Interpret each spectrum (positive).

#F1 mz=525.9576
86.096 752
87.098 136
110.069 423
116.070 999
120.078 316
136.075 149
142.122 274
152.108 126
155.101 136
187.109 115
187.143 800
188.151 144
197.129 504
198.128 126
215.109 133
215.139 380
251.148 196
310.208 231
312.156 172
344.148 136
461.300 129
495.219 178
By mass alone: 116.070 C5H10NO2+, 86.096 C5H12N+. Commonly read as 86.096 (leucine or isoleucine immonium), though other structures fit. Eluted at 3.3 min.

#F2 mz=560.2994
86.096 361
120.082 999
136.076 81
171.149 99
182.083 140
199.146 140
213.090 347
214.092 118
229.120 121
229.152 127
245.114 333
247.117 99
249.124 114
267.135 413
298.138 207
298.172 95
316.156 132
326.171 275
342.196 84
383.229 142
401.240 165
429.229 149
By mass alone: 136.076 C8H10NO+, 86.096 C5H12N+. Commonly read as 86.096 (leucine or isoleucine immonium), though other structures fit. Eluted at 3.1 min.

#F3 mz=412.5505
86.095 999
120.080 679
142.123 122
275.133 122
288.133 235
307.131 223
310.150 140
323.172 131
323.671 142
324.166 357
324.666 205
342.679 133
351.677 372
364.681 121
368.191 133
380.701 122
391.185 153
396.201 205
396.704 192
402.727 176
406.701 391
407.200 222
By mass alone: 142.123 C8H16NO+, 120.080 C8H10N+. Commonly read as 120.080 (phenylalanine immonium), though other structures fit. Eluted at 3.1 min.

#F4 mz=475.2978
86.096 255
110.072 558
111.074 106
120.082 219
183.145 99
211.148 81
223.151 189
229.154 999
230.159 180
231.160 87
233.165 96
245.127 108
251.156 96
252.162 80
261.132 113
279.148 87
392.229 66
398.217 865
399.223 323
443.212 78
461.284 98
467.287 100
By mass alone: 86.096 C5H12N+. Commonly read as 86.096 (leucine or isoleucine immonium), though other structures fit. Eluted at 3.4 min.

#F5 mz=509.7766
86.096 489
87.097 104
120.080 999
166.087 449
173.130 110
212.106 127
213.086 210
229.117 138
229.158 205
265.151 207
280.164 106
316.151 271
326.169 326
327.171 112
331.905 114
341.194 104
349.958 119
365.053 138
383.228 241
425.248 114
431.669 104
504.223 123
By mass alone: 120.080 C8H10N+, 86.096 C5H12N+. Commonly read as 120.080 (phenylalanine immonium), 86.096 (leucine or isoleucine immonium), though other structures fit. Eluted at 3.3 min.

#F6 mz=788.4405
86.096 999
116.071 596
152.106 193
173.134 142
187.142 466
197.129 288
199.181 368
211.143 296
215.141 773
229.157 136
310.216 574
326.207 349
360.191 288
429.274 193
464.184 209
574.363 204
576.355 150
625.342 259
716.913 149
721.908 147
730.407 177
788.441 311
By mass alone: 116.071 C5H10NO2+, 86.096 C5H12N+. Commonly read as 86.096 (leucine or isoleucine immonium), though other structures fit. Eluted at 3.2 min.

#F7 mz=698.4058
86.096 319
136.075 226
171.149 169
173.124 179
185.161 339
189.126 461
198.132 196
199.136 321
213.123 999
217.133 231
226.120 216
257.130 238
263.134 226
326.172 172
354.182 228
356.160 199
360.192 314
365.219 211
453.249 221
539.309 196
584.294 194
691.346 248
By mass alone: 86.096 C5H12N+. Commonly read as 86.096 (leucine or isoleucine immonium), though other structures fit. Eluted at 3.5 min.

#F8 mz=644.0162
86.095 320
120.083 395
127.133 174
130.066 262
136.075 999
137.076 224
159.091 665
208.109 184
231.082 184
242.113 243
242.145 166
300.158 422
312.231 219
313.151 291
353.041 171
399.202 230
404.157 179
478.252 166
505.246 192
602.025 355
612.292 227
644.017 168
By mass alone: 159.091 C10H11N2+, 86.095 C5H12N+. Commonly read as 159.091 (tryptophan immonium), 86.095 (leucine or isoleucine immonium), though other structures fit. Eluted at 3.2 min.

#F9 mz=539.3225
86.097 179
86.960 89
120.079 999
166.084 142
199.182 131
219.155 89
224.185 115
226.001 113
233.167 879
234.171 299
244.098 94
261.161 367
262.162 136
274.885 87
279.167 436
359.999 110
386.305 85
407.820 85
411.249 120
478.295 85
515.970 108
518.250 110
Best ion formula, uncertain: C30H43N4O5+. Eluted at 3.6 min.

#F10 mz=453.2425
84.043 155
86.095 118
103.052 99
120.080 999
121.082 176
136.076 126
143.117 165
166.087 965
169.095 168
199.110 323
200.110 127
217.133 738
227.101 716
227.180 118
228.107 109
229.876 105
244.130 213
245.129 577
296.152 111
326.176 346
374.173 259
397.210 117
By mass alone: 166.087 C9H12NO2+, 136.076 C8H10NO+, 120.080 C8H10N+, 84.043 C4H6NO+. Commonly read as 120.080 (phenylalanine immonium), 84.043 (glutamate or glutamine fragment), though other structures fit. Eluted at 3.2 min.

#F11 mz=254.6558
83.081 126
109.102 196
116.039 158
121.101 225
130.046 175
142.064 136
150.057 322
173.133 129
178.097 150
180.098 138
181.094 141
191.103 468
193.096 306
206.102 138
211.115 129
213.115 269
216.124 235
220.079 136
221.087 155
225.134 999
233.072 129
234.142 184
Unassigned. Eluted at 6.0 min.

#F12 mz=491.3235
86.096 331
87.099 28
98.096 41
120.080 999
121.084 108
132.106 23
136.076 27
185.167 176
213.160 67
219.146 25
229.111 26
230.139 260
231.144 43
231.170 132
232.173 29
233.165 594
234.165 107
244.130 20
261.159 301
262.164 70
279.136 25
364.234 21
[M+H]+ of C26H42N4O5; a weak lead is CCC(C)C(NC(=O)C(NC(=O)C(CC(C)C)NC(=O)C(N)Cc1ccccc1)C(C)C)C(=O)O or something close to it. Likely class: Polypeptides. Eluted at 3.1 min.
Annotated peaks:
- 261.159: C15H21N2O2+
- 233.165: C14H21N2O+
- 231.170: C11H23N2O3+
- 230.139: C11H20NO4+
- 213.160: C11H21N2O2+
- 120.080: C8H10N+
- 98.096: C6H12N+
- 86.096: C5H12N+
Structure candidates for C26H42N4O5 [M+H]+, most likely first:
- CCC(C)C(NC(=O)C(NC(=O)C(CC(C)C)NC(=O)C(N)Cc1ccccc1)C(C)C)C(=O)O (13%)
- something else (87%)

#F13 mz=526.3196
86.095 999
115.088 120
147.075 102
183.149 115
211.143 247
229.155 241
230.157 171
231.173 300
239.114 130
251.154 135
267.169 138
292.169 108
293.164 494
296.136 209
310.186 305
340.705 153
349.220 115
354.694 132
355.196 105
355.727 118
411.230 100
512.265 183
By mass alone: 147.075 C5H11N2O3+, 86.095 C5H12N+. Commonly read as 86.095 (leucine or isoleucine immonium), though other structures fit. Eluted at 3.0 min.

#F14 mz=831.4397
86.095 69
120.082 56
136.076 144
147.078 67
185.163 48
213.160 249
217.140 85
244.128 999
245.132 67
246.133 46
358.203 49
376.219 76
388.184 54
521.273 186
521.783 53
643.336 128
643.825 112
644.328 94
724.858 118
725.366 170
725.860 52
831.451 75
By mass alone: 136.076 C8H10NO+, 86.095 C5H12N+. Eluted at 3.2 min.

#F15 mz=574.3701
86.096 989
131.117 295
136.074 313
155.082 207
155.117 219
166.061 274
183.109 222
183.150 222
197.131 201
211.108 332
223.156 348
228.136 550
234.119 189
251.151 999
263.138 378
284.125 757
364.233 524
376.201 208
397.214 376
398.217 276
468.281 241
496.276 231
By mass alone: 86.096 C5H12N+. Commonly read as 86.096 (leucine or isoleucine immonium), though other structures fit. Eluted at 3.0 min.

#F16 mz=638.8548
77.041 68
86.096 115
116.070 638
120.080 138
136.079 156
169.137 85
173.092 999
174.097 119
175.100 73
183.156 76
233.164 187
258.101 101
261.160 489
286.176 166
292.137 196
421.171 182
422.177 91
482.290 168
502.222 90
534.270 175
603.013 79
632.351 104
By mass alone: 120.080 C8H10N+, 116.070 C5H10NO2+, 86.096 C5H12N+. Eluted at 3.2 min.

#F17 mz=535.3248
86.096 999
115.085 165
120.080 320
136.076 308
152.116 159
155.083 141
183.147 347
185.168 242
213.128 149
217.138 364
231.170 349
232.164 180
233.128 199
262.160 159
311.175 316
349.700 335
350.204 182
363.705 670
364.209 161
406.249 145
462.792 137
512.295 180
By mass alone: 120.080 C8H10N+, 86.096 C5H12N+. Commonly read as 120.080 (phenylalanine immonium), 86.096 (leucine or isoleucine immonium), though other structures fit. Eluted at 3.1 min.

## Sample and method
Source given for the study: multiple bacteria species
Instrument: maXis
Study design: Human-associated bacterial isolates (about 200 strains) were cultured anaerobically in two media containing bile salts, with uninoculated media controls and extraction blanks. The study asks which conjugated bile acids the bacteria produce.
Sample: material: bacterial culture; method: polar C18 reverse phase, positive ESI, maXis Q-ToF; time: 72 h anaerobic incubation; strain: Clostridium sp. 7_2_43FAA; medium: fecal culture medium with bile salts; extract: methanol
Dataset: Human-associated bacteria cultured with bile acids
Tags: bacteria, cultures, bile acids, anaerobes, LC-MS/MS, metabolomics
